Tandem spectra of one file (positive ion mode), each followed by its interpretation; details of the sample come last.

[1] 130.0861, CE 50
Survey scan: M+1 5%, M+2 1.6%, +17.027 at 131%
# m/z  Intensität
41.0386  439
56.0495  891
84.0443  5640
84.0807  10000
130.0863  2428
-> Tentatively Pipecolic acid, O=C(O)C1CCCCN1 (C6H11NO2, [M+H]+). Likely class: Carboxylic acids and derivatives. It comes off at 1155 s.
Assigned peaks: 130.0863 C6H12NO2+ precursor | 84.0807 C5H10N+ | 84.0443 C4H6NO+ | 56.0495 C3H6N+ | 41.0386 C3H5+
Structure candidates for C6H11NO2 [M+H]+, most likely first: 0.70 Pipecolic acid, O=C(O)C1CCCCN1 | 0.30 something else

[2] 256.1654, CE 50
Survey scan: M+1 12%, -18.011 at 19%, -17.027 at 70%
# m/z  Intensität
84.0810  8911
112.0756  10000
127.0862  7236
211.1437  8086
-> Ion formula probably C12H22N3O3+. It comes off at 1155 s.
Assigned peaks: 211.1437 C11H19N2O2+ | 127.0862 C6H11N2O+ | 112.0756 C6H10NO+ | 84.0810 C5H10N+

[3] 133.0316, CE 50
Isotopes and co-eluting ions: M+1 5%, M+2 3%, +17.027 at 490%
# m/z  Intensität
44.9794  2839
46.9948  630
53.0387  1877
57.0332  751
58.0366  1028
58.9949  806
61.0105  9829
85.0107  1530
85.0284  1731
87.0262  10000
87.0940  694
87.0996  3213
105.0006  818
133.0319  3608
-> C5H9O2S+; most likely C5H8O2S as [M+H]+. No structure assigned. It comes off at 1151 s.
Assigned peaks: 133.0319 C5H9O2S+ precursor | 105.0006 C3H5O2S+ | 87.0262 C4H7S+ | 85.0284 C4H5O2+ | 85.0107 C4H5S+ | 61.0105 C2H5S+ | 58.9949 C2H3S+ | 57.0332 C3H5O+ | 53.0387 C4H5+ | 46.9948 CH3S+ | 44.9794 CHS+
Structure candidates for C5H8O2S [M+H]+, most likely first: 0.19 3-methylsulfanyloxolan-2-one, CSC1CCOC1=O | 0.81 something else

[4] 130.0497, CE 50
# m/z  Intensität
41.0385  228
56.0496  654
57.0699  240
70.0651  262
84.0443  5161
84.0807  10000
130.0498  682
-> C5H8NO3+; most likely C5H7NO3 as [M+H]+. No structure assigned. Some main peaks are unassigned, so the spectrum may be mixed. The spectrum may be mixed. It comes off at 1152 s.

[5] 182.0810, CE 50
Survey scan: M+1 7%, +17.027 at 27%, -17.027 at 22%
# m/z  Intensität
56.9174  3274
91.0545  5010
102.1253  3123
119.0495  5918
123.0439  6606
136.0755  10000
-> Likely Tyrosine, NC(Cc1ccc(O)cc1)C(=O)O (C9H11NO3, [M+H]+). Likely class: Carboxylic acids and derivatives. It comes off at 1154 s.
Assigned peaks: 136.0755 C8H10NO+ tyrosine immonium | 123.0439 C7H7O2+ | 119.0495 C8H7O+ | 91.0545 C7H7+ benzyl/tropylium
Structure candidates for C9H11NO3 [M+H]+, most likely first: 0.89 Tyrosine, NC(Cc1ccc(O)cc1)C(=O)O | 0.11 something else

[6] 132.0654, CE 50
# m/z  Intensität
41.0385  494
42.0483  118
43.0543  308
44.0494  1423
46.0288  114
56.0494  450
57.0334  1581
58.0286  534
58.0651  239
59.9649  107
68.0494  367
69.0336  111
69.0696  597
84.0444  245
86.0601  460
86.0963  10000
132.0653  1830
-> Composition C5H10NO3+; not identified further. Some main peaks are unassigned, so the spectrum may be mixed. The spectrum may be mixed. It comes off at 1154 s.

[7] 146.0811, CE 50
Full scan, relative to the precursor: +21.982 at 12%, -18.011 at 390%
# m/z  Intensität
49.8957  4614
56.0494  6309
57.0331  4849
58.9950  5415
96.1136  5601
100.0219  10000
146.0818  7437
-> Ion formula probably C6H12NO3+. It comes off at 1155 s.

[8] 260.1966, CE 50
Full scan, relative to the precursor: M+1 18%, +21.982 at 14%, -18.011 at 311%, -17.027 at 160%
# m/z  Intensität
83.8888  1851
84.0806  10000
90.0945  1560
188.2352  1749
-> C12H26N3O3+; most likely C12H25N3O3 as [M+H]+. No structure assigned. Likely class: Carboxylic acids and derivatives. This scan alone may not settle the call. It comes off at 1151 s.
Assigned peaks: 84.0806 C5H10N+
Structure candidates for C12H25N3O3 [M+H]+, most likely first: 0.09 leucyllysine, CC(C)CC(N)C(=O)NC(CCCCN)C(=O)O | 0.05 2-amino-6-[(2-amino-4-methylpentanoyl)amino]hexanoic acid, CC(C)CC(N)C(=O)NCCCCC(N)C(=O)O | 0.86 something else

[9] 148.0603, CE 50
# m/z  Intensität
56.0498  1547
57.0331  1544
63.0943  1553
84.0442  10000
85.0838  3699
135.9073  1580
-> Tentatively glutamic acid, NC(CCC(=O)O)C(=O)O (C5H9NO4, [M+H]+). Likely class: Carboxylic acids and derivatives. The spectrum may be mixed. It comes off at 1156 s.
Assigned peaks: 84.0442 C4H6NO+ | 57.0331 C3H5O+ | 56.0498 C3H6N+
Structure candidates for C5H9NO4 [M+H]+, most likely first: 0.61 glutamic acid, NC(CCC(=O)O)C(=O)O | 0.39 something else

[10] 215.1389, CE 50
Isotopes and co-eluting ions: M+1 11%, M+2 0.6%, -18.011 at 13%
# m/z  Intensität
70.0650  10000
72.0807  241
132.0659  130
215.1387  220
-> Likely H-Pro-Val-OH, CC(C)C(NC(=O)C1CCCN1)C(=O)O or a close isomer (C10H18N2O3, [M+H]+). Likely class: Carboxylic acids and derivatives. It comes off at 1152 s.
Assigned peaks: 215.1387 C10H19N2O3+ precursor | 70.0650 C4H8N+
Structure candidates for C10H18N2O3 [M+H]+, most likely first: 0.78 H-Pro-Val-OH, CC(C)C(NC(=O)C1CCCN1)C(=O)O | 0.22 something else

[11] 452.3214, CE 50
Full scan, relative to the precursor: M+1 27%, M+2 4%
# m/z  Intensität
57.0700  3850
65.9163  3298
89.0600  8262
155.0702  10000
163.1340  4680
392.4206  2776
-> Likely Bis[2-(2-butoxyethoxy)ethyl] hexandioate, CCCCOCCOCCOC(=O)CCCCC(=O)OCCOCCOCCCC or a close isomer (C22H42O8, [M+NH4]+). It comes off at 1153 s.
Assigned peaks: 155.0702 C8H11O3+ | 89.0600 C4H9O2+ | 57.0700 C4H9+
Structure candidates for C22H42O8 [M+NH4]+, most likely first: 0.40 Bis[2-(2-butoxyethoxy)ethyl] hexandioate, CCCCOCCOCCOC(=O)CCCCC(=O)OCCOCCOCCCC | 0.08 bis[2-(2-butoxyethoxy)ethyl] 3-methylpentanedioate, CCCCOCCOCCOC(=O)CC(C)CC(=O)OCCOCCOCCCC | 0.04 bis[2-(2-butoxyethoxy)ethyl] 2,3-dimethylbutanedioate, CCCCOCCOCCOC(=O)C(C)C(C)C(=O)OCCOCCOCCCC | 0.03 bis[2-(2-butoxyethoxy)ethyl] 2-methylpentanedioate, CCCCOCCOCCOC(=O)CCC(C)C(=O)OCCOCCOCCCC | 0.45 something else

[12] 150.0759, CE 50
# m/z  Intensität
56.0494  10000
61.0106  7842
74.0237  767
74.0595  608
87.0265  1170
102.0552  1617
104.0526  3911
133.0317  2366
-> C5H12NO4+; most likely C5H11NO4 as [M+H]+. No structure assigned. Some main peaks are unassigned, so the spectrum may be mixed. The spectrum may be mixed. It comes off at 1156 s.

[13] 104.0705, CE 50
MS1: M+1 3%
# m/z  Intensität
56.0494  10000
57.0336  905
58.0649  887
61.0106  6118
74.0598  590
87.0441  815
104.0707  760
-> C4H10NO2+; most likely C4H9NO2 as [M+H]+. No structure assigned. It comes off at 1155 s.
Assigned peaks: 104.0707 C4H10NO2+ precursor | 87.0441 C4H7O2+ | 74.0598 C3H8NO+ | 58.0649 C3H8N+ | 57.0336 C3H5O+ | 56.0494 C3H6N+
Structure candidates for C4H9NO2 [M+H]+, most likely first: 0.11 (3-aminooxetan-3-yl)methanol, NC1(CO)COC1 | 0.89 something else

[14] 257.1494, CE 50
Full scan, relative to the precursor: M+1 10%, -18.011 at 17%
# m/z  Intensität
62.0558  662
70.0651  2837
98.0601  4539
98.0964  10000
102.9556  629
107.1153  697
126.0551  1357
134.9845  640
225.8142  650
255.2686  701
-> C12H21N2O4+; most likely C12H20N2O4 as [M+H]+. No structure assigned. It comes off at 1153 s.
Assigned peaks: 126.0551 C6H8NO2+ | 98.0964 C6H12N+ | 98.0601 C5H8NO+ | 70.0651 C4H8N+
Structure candidates for C12H20N2O4 [M+H]+, most likely first: 0.10 CCC(C)C(NC(=O)CN1CCCC1=O)C(=O)O | 0.06 CC(C)CC(NC(=O)C1CCCN1C=O)C(=O)O (in silico) | 0.05 CCC(C)C(NC(=O)C1CCCN1C=O)C(=O)O (in silico) | 0.03 CC(C)CC(NC(=O)CN1CCCC1=O)C(=O)O | 0.76 something else

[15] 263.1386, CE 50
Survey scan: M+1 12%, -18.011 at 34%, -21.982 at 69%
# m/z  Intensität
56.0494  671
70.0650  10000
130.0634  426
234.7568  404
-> Ion formula probably C14H19N2O3+. This scan alone may not settle the call. It comes off at 1154 s.
Assigned peaks: 70.0650 C4H8N+ | 56.0494 C3H6N+

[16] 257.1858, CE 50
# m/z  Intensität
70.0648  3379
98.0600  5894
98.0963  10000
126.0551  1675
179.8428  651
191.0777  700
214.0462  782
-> Ion formula probably C13H25N2O3+. The spectrum may be mixed. It comes off at 1151 s.
Assigned peaks: 126.0551 C6H8NO2+ | 98.0963 C6H12N+ | 98.0600 C5H8NO+ | 70.0648 C4H8N+

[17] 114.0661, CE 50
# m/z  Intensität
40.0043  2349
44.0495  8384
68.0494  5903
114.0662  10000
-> C4H8N3O+; most likely C4H7N3O as [M+H]+. No structure assigned. The spectrum may be mixed. It comes off at 1156 s.
Assigned peaks: 114.0662 C4H8N3O+ precursor | 44.0495 C2H6N+
Structure candidates for C4H7N3O [M+H]+, most likely first: 0.34 Creatinine, CN1CC(=O)NC1=N | 0.66 something else

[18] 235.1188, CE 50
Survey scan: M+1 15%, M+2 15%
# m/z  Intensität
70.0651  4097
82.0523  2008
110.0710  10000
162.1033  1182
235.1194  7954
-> Likely Cyclo(his-pro), O=C1C(Cc2cnc[nH]2)N=C(O)C2CCCN12 (C11H14N4O2, [M+H]+). Likely class: Carboxylic acids and derivatives. It comes off at 1155 s.
Assigned peaks: 235.1194 C11H15N4O2+ precursor | 162.1033 C9H12N3+ | 110.0710 C5H8N3+ histidine immonium | 70.0651 C4H8N+ pyrrolinium (proline/pyrrolidine immonium)
Structure candidates for C11H14N4O2 [M+H]+, most likely first: 0.86 Cyclo(his-pro), O=C1C(Cc2cnc[nH]2)N=C(O)C2CCCN12 | 0.14 something else

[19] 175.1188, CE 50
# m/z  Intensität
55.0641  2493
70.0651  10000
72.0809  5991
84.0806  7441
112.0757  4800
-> C6H15N4O2+; most likely C6H14N4O2 as [M+H]+. No structure assigned. The spectrum may be mixed. It comes off at 1154 s.
Assigned peaks: 84.0806 C5H10N+ | 72.0809 C4H10N+ | 70.0651 C4H8N+
Structure candidates for C6H14N4O2 [M+H]+, most likely first: 0.16 Arginine, NC(N)=NCCCC(N)C(=O)O | 0.08 2-amino-6-(aminodiazenyl)hexanoic acid, NN=NCCCCC(N)C(=O)O | 0.76 something else

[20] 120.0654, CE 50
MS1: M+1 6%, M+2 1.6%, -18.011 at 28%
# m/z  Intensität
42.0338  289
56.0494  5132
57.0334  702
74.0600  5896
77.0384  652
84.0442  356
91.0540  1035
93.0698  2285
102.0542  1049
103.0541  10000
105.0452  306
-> Composition C4H10NO3+; not identified further. It comes off at 1152 s.

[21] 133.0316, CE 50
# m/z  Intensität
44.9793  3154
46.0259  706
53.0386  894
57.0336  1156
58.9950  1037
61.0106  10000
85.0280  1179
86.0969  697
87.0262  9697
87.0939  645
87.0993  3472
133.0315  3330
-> C5H9O2S+; most likely C5H8O2S as [M+H]+. No structure assigned. The spectrum may be mixed. It comes off at 1156 s.
Assigned peaks: 133.0315 C5H9O2S+ precursor | 87.0262 C4H7S+ | 85.0280 C4H5O2+ | 61.0106 C2H5S+ | 58.9950 C2H3S+ | 57.0336 C3H5O+ | 53.0386 C4H5+ | 44.9793 CHS+
Structure candidates for C5H8O2S [M+H]+, most likely first: 0.19 3-methylsulfanyloxolan-2-one, CSC1CCOC1=O | 0.81 something else

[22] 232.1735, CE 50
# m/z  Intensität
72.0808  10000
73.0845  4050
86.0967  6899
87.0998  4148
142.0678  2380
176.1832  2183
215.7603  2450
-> Tentatively ValylIsoleucine, CCC(C)C(NC(=O)C(N)C(C)C)C(=O)O or a related isomer (C11H22N2O3, [M+H]+). Likely class: Carboxylic acids and derivatives. What was isolated is the M+1 isotope of that ion. It comes off at 1155 s.

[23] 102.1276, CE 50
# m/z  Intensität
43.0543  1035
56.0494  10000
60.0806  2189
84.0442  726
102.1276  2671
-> C6H16N+; most likely C6H15N as [M+H]+. No structure assigned. The spectrum may be mixed. It comes off at 1154 s.

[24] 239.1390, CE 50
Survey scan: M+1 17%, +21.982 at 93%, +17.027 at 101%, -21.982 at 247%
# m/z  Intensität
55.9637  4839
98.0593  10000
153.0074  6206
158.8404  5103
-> Composition C12H19N2O3+; not identified further. This scan alone may not settle the call. Some main peaks are unassigned, so the spectrum may be mixed. It comes off at 1152 s.

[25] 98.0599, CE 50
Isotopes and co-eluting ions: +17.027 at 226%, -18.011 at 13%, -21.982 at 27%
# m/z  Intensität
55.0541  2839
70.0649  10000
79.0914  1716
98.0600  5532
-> C5H8NO+; most likely C5H7NO as [M+H]+. No structure assigned. It comes off at 1155 s.
Assigned peaks: 98.0600 C5H8NO+ precursor | 70.0649 C4H8N+ | 55.0541 C4H7+

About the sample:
Source: Escherichia coli
MS platform: Thermo Orbitrap Exploris 240
Material: culture supernatant
Strain: clinical isolate
Dose: 4x MIC
Time: 0 h
Study: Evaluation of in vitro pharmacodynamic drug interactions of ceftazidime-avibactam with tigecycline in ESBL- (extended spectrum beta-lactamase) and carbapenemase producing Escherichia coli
